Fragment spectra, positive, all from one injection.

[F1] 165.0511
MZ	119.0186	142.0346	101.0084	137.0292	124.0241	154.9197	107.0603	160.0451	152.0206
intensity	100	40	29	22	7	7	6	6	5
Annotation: Reads as magnesium adduct ion (MgC6H9N2O2+). Retention 50 s.

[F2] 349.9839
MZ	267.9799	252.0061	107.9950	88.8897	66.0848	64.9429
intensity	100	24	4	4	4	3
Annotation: Likely inorganic or metal-containing ion. Retention 49 s.

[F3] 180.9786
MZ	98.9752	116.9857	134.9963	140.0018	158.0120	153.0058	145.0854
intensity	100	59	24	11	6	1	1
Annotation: Likely inorganic or metal-containing ion. Retention 53 s.

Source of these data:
Mass spectrometer: Thermo Fusion
Run type: standard
Material: metabolite standards
Method: positive ion mode
Title: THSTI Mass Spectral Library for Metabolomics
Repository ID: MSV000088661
